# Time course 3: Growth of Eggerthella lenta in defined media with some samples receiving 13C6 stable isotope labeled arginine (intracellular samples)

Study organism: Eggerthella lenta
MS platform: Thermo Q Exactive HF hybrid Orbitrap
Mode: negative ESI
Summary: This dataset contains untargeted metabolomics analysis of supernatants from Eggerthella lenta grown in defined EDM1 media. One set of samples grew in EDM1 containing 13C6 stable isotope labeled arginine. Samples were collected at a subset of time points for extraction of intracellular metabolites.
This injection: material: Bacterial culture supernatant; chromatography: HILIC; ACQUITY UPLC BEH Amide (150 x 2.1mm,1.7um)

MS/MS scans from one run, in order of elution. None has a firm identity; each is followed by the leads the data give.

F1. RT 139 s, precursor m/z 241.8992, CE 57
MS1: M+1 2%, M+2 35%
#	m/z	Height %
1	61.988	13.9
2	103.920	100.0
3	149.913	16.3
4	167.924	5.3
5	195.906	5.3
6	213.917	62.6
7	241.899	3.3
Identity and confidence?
Reads as inorganic or metal-containing ion. Estimated probability 0.80.

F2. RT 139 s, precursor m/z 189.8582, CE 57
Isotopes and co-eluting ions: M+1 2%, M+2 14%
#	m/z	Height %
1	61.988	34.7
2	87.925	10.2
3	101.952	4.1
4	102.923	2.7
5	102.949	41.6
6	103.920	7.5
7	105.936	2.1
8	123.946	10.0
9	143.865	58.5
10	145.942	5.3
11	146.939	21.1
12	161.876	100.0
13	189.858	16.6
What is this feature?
Reads as inorganic or metal-containing ion. Estimated probability 0.80.

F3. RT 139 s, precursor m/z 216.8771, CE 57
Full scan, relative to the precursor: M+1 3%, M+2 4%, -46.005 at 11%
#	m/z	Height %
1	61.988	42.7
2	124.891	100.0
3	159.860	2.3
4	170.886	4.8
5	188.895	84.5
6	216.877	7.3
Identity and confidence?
Reads as inorganic or metal-containing ion. Estimated probability 0.80.

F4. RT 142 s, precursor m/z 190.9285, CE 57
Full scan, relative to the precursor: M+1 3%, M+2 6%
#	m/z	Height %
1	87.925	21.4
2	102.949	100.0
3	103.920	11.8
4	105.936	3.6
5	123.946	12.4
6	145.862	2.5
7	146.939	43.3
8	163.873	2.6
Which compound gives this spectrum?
Reads as inorganic or metal-containing ion. Estimated probability 0.80.

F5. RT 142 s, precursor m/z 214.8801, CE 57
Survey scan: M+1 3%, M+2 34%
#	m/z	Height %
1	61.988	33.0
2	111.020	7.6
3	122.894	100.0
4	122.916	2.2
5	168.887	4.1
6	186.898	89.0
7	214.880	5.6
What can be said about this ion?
Reads as inorganic or metal-containing ion. Estimated probability 0.80.

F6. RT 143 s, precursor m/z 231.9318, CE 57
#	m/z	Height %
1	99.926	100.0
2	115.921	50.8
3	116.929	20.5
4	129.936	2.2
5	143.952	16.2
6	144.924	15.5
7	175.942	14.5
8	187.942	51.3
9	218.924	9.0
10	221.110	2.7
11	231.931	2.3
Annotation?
Reads as inorganic or metal-containing ion. Estimated probability 0.80.

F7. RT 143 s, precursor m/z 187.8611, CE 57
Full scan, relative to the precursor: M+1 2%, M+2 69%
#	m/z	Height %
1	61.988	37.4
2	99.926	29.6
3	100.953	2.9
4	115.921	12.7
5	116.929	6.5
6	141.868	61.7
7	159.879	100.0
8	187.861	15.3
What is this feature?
Reads as inorganic or metal-containing ion. Estimated probability 0.80.

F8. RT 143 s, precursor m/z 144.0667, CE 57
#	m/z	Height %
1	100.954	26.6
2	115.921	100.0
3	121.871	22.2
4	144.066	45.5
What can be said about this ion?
Ion formula C6H10NO3-; adduct and structure open. A better scan would help confirm this.

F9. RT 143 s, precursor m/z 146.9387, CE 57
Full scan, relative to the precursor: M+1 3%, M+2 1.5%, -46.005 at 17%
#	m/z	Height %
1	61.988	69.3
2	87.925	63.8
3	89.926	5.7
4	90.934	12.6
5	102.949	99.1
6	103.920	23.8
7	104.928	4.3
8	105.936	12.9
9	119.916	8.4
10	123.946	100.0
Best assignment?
Reads as inorganic or metal-containing ion. Estimated probability 0.80.

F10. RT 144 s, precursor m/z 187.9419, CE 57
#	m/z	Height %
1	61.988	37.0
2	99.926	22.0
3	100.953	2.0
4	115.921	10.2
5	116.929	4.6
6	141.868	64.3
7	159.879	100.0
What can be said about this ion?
Reads as inorganic or metal-containing ion. Estimated probability 0.80. The spectrum may be mixed.

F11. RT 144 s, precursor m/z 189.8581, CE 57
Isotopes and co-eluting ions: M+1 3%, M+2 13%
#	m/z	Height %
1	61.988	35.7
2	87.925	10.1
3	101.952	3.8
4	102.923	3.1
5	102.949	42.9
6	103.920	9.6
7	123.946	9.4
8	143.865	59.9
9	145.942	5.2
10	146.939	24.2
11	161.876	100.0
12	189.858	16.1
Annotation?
Reads as inorganic or metal-containing ion. Estimated probability 0.80.

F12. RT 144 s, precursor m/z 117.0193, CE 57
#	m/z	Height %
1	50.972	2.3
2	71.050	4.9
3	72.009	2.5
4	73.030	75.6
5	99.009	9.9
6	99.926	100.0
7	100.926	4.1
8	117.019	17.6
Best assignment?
Likely Succinic acid, O=C(O)CCC(=O)O (C4H6O4, [M-H]-). The spectrum may be mixed.

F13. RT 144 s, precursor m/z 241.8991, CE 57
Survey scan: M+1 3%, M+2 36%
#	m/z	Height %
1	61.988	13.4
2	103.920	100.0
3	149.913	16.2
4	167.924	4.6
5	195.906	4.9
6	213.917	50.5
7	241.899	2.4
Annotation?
Reads as inorganic or metal-containing ion. Estimated probability 0.80.

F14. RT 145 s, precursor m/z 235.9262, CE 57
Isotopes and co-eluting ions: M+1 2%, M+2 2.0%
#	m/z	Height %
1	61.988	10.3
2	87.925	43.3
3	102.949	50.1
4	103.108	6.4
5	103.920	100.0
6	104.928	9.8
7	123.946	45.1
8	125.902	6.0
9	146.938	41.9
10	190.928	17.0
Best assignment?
Reads as inorganic or metal-containing ion. Estimated probability 0.80.

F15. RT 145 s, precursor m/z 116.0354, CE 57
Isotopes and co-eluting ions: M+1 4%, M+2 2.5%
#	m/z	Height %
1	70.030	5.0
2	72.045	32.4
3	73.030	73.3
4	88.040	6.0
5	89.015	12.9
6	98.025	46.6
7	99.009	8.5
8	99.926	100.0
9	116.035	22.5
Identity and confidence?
Ion formula C4H6NO3-; adduct and structure open. Estimated probability 1.00.
Fragment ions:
116.035 precursor
99.009 C4H3O3-
98.025 C4H4NO2-
88.040 C3H6NO2-
73.030 C3H5O2-
72.045 C3H6NO-
70.030 C3H4NO-

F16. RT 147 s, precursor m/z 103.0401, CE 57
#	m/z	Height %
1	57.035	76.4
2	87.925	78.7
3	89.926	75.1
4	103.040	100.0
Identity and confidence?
Ion formula C4H7O3-; adduct and structure open. The spectrum may be mixed.
